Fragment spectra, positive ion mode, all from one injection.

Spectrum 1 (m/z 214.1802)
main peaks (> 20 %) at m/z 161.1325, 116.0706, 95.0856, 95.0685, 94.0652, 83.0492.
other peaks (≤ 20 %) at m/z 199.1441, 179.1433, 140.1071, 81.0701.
C12H24NO2+; most likely C12H23NO2 as [M+H]+. No structure assigned. RT = 155 s.
Peaks: 81.0701 C6H9+ loss of C6H15NO2 | 83.0492 C5H7O+ loss of C7H17NO | 94.0652 C6H8N+ loss of C6H16O2 | 95.0856 C7H11+ loss of C5H13NO2 | 116.0706 C5H10NO2+ loss of C7H14 | 140.1071 C8H14NO+ loss of C4H10O | 161.1325 C12H17+ loss of 2 H2O + NH3 | 179.1433 C12H19O+ loss of H2O + NH3

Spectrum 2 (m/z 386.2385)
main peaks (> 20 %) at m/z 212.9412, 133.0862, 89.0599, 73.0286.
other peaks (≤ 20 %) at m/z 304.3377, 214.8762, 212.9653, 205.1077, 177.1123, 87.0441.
Best ion formula, uncertain: C16H36NO9+. This spectrum alone may not be enough to confirm it. RT = 153 s.
Chance of each structure for C16H32O9 [M+NH4]+: COCCOCCOCCOCCOCCOCCOCCOC=O 0.27 | none of these 0.73
Peaks: 73.0286 C3H5O2+ | 87.0441 C4H7O2+ | 89.0599 C4H9O2+ | 133.0862 C6H13O3+ | 177.1123 C8H17O4+ | 205.1077 C9H17O5+ loss of C7H19NO4

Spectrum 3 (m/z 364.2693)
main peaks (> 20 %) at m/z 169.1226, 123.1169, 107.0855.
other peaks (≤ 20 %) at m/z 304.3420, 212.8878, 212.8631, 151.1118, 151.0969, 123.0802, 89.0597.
Candidate ion formulas, none certain: C18H38NO6+, score 0.71. If right, neutral C18H34O6, [M+NH4]+. Assuming C18H38NO6+: assigned ions: 169.1226 C10H17O2+, 151.1118 C10H15O+, 151.0969 C6H15O4+, 123.1169 C9H15+, 123.0802 C8H11O+, 107.0855 C8H11+, 89.0597 C4H9O2+. RT = 154 s

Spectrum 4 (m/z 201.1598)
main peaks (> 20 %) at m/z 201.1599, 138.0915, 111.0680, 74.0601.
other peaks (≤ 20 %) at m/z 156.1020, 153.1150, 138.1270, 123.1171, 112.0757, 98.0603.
Best ion formula, uncertain: C10H21N2O2+. RT = 154 s.
Peaks: 74.0601 C3H8NO+ loss of C7H13NO | 98.0603 C5H8NO+ loss of C5H13NO | 112.0757 C6H10NO+ loss of C4H11NO | 123.1171 C9H15+ loss of CH6N2O2 | 138.0915 C8H12NO+ loss of C2H9NO | 138.1270 C9H16N+ loss of CH5NO2 | 156.1020 C8H14NO2+ loss of C2H7N | 201.1599 C10H21N2O2+ precursor

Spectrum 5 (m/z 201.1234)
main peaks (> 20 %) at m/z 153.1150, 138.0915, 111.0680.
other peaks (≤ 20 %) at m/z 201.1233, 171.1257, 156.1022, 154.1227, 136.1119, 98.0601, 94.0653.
Best ion formula, uncertain: C9H17N2O3+. RT = 150 s.
Peaks: 94.0653 C6H8N+ loss of C3H9NO3 | 98.0601 C5H8NO+ loss of C4H9NO2 | 138.0915 C8H12NO+ loss of CH5NO2 | 156.1022 C8H14NO2+ loss of CH3NO | 201.1233 C9H17N2O3+ precursor

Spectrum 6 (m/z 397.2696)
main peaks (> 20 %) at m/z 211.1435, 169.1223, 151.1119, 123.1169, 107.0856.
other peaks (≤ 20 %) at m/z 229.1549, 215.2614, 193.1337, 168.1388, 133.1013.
Candidate ion formulas, none certain: C21H37N2O5+, score 0.75. If right, neutral C21H36N2O5, [M+H]+. Assuming C21H37N2O5+: peaks explained: 229.1549 C11H21N2O3+, 211.1435 C11H19N2O2+, 169.1223 C10H17O2+, 168.1388 C10H18NO+, 151.1119 C10H15O+, 133.1013 C10H13+, 123.1169 C9H15+, 107.0856 C8H11+. RT = 151 s

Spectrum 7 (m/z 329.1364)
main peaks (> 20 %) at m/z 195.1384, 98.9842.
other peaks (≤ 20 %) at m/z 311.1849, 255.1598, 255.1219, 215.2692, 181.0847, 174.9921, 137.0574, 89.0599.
Candidate ion formulas, none certain: C17H22NaO5+, score 0.11. RT = 154 s

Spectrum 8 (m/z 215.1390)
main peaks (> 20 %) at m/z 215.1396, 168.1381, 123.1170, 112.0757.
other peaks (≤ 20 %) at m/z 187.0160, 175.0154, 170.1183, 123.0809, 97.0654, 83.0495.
Best ion formula, uncertain: C10H19N2O3+. This spectrum alone may not be enough to confirm it. RT = 150 s.
Peaks: 112.0757 C6H10NO+ loss of C4H9NO2 | 123.0809 C8H11O+ loss of C2H8N2O2 | 123.1170 C9H15+ loss of CH4N2O3 | 170.1183 C9H16NO2+ loss of CH3NO | 215.1396 C10H19N2O3+ precursor

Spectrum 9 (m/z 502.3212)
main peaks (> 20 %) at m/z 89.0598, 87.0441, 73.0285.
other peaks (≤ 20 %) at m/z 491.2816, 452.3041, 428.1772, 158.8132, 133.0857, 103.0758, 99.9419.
Candidate ion formulas, none certain: C26H48NO6S+, score 0.58. Assuming C26H48NO6S+: main product ions: 452.3041 C22H46NO6S+, 103.0758 C5H11O2+, 87.0441 C4H7O2+, 73.0285 C3H5O2+. RT = 156 s

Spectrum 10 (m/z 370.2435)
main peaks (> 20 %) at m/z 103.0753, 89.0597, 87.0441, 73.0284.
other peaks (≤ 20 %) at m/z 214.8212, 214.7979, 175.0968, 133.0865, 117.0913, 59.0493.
Candidate ion formulas, none certain: C16H36NO8+, score 0.78. If right, neutral C16H32O8, [M+NH4]+. Assuming C16H36NO8+: fragment formulas: 175.0968 C8H15O4+, 133.0865 C6H13O3+, 117.0913 C6H13O2+, 103.0753 C5H11O2+, 89.0597 C4H9O2+, 87.0441 C4H7O2+, 73.0284 C3H5O2+, 59.0493 C3H7O+. RT = 151 s

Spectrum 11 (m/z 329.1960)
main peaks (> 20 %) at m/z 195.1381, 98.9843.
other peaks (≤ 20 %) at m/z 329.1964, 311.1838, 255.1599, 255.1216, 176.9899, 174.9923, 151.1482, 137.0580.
Best ion formula, uncertain: C17H29O6+. RT = 154 s.
Peaks: 195.1381 C12H19O2+ loss of C5H10O4 | 255.1216 C13H19O5+ loss of C4H10O | 255.1599 C14H23O4+ loss of C3H6O2 | 329.1964 C17H29O6+ precursor

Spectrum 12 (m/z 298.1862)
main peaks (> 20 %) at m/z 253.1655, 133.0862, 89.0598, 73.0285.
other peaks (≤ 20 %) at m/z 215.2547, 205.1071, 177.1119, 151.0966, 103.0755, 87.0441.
[M+NH4]+ of C12H24O7; best candidate, uncertain: COCCOCCOCCOCCOCCOC=O. Likely class: Carboxylic acids and derivatives. RT = 151 s.
Chance of each structure for C12H24O7 [M+NH4]+: COCCOCCOCCOCCOCCOC=O 0.63 | O=CCOCCOCCOCCOCCOCCO 0.06 | none of these 0.31
Peaks: 73.0285 C3H5O2+ | 87.0441 C4H7O2+ | 89.0598 C4H9O2+ | 103.0755 C5H11O2+ loss of C7H17NO5 | 133.0862 C6H13O3+ loss of C6H15NO4 | 151.0966 C6H15O4+ loss of C6H13NO3 | 177.1119 C8H17O4+ loss of C4H11NO3 | 205.1071 C9H17O5+ loss of C3H11NO2 | 253.1655 C11H25O6+ loss of CH3NO

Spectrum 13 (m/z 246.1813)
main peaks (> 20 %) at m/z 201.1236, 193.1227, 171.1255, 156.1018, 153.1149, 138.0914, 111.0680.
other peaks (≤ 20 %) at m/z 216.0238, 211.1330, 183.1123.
Candidate ion formulas, none certain: C11H24N3O3+, score 0.67. If right, neutral C11H23N3O3, [M+H]+. Assuming C11H24N3O3+: fragment formulas: 201.1236 C9H17N2O3+, 183.1123 C9H15N2O2+, 156.1018 C8H14NO2+, 138.0914 C8H12NO+. Losses from the precursor: C2H7N to 201.1236. RT = 150 s

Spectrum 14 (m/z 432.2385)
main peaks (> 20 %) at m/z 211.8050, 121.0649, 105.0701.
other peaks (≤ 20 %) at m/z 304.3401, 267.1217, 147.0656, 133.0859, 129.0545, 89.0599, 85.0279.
Best ion formula, uncertain: C24H34NO6+. RT = 156 s.
Peaks: 105.0701 C8H9+ | 121.0649 C8H9O+ | 129.0545 C6H9O3+ | 147.0656 C6H11O4+

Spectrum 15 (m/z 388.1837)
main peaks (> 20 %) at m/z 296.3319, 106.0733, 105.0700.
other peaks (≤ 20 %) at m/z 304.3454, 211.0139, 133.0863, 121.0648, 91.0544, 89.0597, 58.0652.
Fragments with one fitting formula: 105.0700 C8H9+, 91.0544 C7H7+, 89.0597 C4H9O2+. RT = 157 s

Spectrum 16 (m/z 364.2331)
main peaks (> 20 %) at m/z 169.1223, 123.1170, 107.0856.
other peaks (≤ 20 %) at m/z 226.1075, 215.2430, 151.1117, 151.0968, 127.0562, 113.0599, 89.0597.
Best ion formula, uncertain: C17H34NO7+. RT = 154 s.
Peaks: 89.0597 C4H9O2+ | 107.0856 C8H11+ | 113.0599 C6H9O2+ | 123.1170 C9H15+ | 151.0968 C6H15O4+ | 151.1117 C10H15O+ | 169.1223 C10H17O2+ loss of C7H17NO5

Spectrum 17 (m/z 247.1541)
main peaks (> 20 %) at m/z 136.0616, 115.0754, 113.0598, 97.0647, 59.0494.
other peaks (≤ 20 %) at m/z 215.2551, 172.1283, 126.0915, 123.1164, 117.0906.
C12H23O5+; most likely C12H22O5 as [M+H]+. No structure assigned. RT = 153 s.
Peaks: 59.0494 C3H7O+ loss of C9H16O4 | 97.0647 C6H9O+ loss of C6H14O4 | 113.0598 C6H9O2+ loss of C6H14O3 | 115.0754 C6H11O2+ loss of C6H12O3 | 117.0906 C6H13O2+ loss of C6H10O3 | 123.1164 C9H15+ loss of C3H8O5

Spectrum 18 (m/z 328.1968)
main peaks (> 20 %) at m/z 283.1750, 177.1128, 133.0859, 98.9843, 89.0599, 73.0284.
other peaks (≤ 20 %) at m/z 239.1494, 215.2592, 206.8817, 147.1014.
[M+NH4]+ of C13H26O8, probably O=COCCOCCOCCOCCOCCOCCO. RT = 155 s.
Chance of each structure for C13H26O8 [M+NH4]+: O=COCCOCCOCCOCCOCCOCCO 0.74 | none of these 0.26
Peaks: 73.0284 C3H5O2+ | 89.0599 C4H9O2+ | 133.0859 C6H13O3+ loss of C7H17NO5 | 147.1014 C7H15O3+ loss of C6H15NO5 | 177.1128 C8H17O4+ loss of C5H13NO4 | 239.1494 C10H23O6+ loss of C3H7NO2 | 283.1750 C12H27O7+ loss of CH3NO

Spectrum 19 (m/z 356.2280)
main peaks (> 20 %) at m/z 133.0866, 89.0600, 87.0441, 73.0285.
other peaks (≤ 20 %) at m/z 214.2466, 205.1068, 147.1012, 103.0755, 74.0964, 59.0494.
C15H34NO8+; most likely C15H30O8 as [M+NH4]+. No structure assigned. RT = 150 s.
Chance of each structure for C15H30O8 [M+NH4]+: COCCOCCOCCOCCOCCOCCC(=O)OC 0.08 | COCCOCCOCCOCCOCCOCCOCC=O 0.03 | none of these 0.89
Peaks: 59.0494 C3H7O+ | 73.0285 C3H5O2+ | 87.0441 C4H7O2+ | 89.0600 C4H9O2+ | 103.0755 C5H11O2+ | 133.0866 C6H13O3+ | 147.1012 C7H15O3+

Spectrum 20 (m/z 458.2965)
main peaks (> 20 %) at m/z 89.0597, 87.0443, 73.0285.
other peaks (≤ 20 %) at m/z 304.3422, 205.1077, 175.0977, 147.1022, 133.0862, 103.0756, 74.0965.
Candidate ion formulas, none certain: C20H44NO10+, score 0.86. If right, neutral C20H40O10, [M+NH4]+. Assuming C20H44NO10+: assigned ions: 205.1077 C9H17O5+, 147.1022 C7H15O3+, 133.0862 C6H13O3+, 103.0756 C5H11O2+, 89.0597 C4H9O2+, 87.0443 C4H7O2+, 73.0285 C3H5O2+. RT = 154 s

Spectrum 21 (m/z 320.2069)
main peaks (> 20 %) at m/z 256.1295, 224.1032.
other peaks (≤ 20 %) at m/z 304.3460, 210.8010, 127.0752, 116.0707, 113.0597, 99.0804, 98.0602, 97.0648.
Best ion formula, uncertain: C15H30NO6+. This ion alone may not settle the call. RT = 150 s.
Peaks: 97.0648 C6H9O+ | 98.0602 C5H8NO+ | 99.0804 C6H11O+ | 113.0597 C6H9O2+ | 116.0707 C5H10NO2+ | 127.0752 C7H11O2+ loss of C8H19NO4 | 256.1295 C13H20O5+•

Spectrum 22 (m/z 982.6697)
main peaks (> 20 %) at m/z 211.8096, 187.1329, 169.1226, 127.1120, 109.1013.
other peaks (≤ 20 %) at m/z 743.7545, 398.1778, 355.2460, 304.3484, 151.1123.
Fragments with one fitting formula: 169.1226 C10H17O2+, 151.1123 C10H15O+, 127.1120 C8H15O+, 109.1013 C8H13+. RT = 152 s

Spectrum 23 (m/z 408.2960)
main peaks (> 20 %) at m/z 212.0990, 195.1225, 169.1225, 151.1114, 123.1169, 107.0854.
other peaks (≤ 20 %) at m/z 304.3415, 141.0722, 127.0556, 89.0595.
Fragments with one fitting formula: 169.1225 C10H17O2+, 123.1169 C9H15+, 107.0854 C8H11+, 89.0595 C4H9O2+. RT = 156 s

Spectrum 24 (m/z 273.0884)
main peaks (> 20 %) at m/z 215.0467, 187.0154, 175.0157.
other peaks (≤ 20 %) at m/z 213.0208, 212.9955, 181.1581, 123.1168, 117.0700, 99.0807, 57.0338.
Best ion formula, uncertain: C12H18O5P+. RT = 150 s.
Peaks: 57.0338 C3H5O+ | 99.0807 C6H11O+ loss of C6H7O4P | 117.0700 C9H9+ loss of C3H9O5P | 175.0157 C6H8O4P+ loss of C6H10O | 187.0154 C7H8O4P+ loss of C5H10O | 215.0467 C9H12O4P+ loss of C3H6O

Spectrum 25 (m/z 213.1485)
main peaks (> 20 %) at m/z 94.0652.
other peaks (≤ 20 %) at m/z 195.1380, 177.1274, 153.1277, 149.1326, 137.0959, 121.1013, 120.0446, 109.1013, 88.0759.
C12H21O3+; most likely C12H20O3 as [M+H]+. No structure assigned. RT = 151 s

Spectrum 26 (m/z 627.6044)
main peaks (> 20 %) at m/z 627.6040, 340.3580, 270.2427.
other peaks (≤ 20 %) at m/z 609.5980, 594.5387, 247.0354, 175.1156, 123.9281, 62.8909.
Best ion formula, uncertain: C38H79N2O4+. A better scan would help confirm this. RT = 156 s.
Peaks: 270.2427 C16H32NO2+ | 340.3580 C22H46NO+ | 627.6040 C38H79N2O4+ precursor

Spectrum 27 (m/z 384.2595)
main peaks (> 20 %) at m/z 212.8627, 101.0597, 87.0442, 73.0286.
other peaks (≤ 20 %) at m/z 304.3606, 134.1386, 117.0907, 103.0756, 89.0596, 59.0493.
C17H38NO8+; most likely C17H34O8 as [M+NH4]+. No structure assigned. RT = 154 s.
Chance of each structure for C17H34O8 [M+NH4]+: CCOCCOCCOCCOCCOCCOCCC(=O)OCC 0.06 | CC(=O)OCCOCCOCCOCCOCCOCCOC(C)C 0.05 | none of these 0.89
Peaks: 59.0493 C3H7O+ | 73.0286 C3H5O2+ | 87.0442 C4H7O2+ | 89.0596 C4H9O2+ | 101.0597 C5H9O2+ | 103.0756 C5H11O2+ | 117.0907 C6H13O2+

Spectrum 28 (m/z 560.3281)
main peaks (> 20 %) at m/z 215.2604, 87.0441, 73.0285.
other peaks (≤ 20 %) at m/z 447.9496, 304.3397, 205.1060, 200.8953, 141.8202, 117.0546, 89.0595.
Candidate ion formulas, none certain: C24H50NO13+, score 0.21. Fragments with one fitting formula: 89.0595 C4H9O2+, 87.0441 C4H7O2+, 73.0285 C3H5O2+. RT = 150 s

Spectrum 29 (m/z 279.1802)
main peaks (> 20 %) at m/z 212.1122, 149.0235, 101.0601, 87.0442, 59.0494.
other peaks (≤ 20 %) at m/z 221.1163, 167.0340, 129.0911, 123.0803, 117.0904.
C13H27O6+; most likely C13H26O6 as [M+H]+. No structure assigned. RT = 153 s.
Chance of each structure for C13H26O6 [M+H]+: CC(O)COC(C)COC(C)COC(C)COC=O (in silico) 0.11 | CC(COC(C)COC(C)COC(C)CO)OC=O (in silico) 0.03 | none of these 0.86
Peaks: 59.0494 C3H7O+ | 87.0442 C4H7O2+ loss of C9H20O4 | 101.0601 C5H9O2+ loss of C8H18O4 | 117.0904 C6H13O2+ loss of C7H14O4 | 123.0803 C8H11O+ loss of C5H16O5 | 129.0911 C7H13O2+ loss of C6H14O4

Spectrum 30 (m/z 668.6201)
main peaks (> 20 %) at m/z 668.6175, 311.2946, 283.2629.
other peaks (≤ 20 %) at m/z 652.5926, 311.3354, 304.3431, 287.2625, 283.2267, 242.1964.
Best ion formula, uncertain: C41H82NO5+. RT = 155 s.
Peaks: 283.2629 C18H35O2+ | 311.2946 C20H39O2+ | 668.6175 C41H82NO5+ precursor

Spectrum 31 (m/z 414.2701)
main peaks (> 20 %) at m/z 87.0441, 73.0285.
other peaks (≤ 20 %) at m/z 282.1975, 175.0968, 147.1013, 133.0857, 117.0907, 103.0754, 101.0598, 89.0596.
Best ion formula, uncertain: C18H40NO9+. RT = 152 s.
Peaks: 73.0285 C3H5O2+ | 87.0441 C4H7O2+ | 89.0596 C4H9O2+ | 101.0598 C5H9O2+ | 103.0754 C5H11O2+ | 117.0907 C6H13O2+ | 133.0857 C6H13O3+ | 147.1013 C7H15O3+ | 175.0968 C8H15O4+

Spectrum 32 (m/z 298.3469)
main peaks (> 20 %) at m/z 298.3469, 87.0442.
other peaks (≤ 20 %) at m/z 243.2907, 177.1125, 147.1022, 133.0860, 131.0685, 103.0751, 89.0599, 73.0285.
Fragments with one fitting formula: 89.0599 C4H9O2+, 87.0442 C4H7O2+, 73.0285 C3H5O2+. RT = 153 s

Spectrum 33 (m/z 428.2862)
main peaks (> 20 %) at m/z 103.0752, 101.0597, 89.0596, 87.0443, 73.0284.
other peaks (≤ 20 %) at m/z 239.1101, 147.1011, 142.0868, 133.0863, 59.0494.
Candidate ion formulas, none certain: C19H42NO9+, score 0.76. Assuming C19H42NO9+: peaks explained: 147.1011 C7H15O3+, 133.0863 C6H13O3+, 103.0752 C5H11O2+, 101.0597 C5H9O2+, 89.0596 C4H9O2+, 87.0443 C4H7O2+, 73.0284 C3H5O2+, 59.0494 C3H7O+. RT = 155 s

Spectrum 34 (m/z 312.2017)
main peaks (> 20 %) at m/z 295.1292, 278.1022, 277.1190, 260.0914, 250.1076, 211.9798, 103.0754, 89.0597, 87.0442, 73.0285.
Fragments with one fitting formula: 103.0754 C5H11O2+, 89.0597 C4H9O2+, 87.0442 C4H7O2+, 73.0285 C3H5O2+. RT = 150 s

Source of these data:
Species: Komagataella phaffii
MS platform: Q Exactive HF
This injection: material: yeast cells lipid extract; method: 2D HILIC-RP LC-MS/MS, positive mode, Q Exactive HF, data-dependent
Dataset: Komagataella phaffii lipids 2D RP HILIC
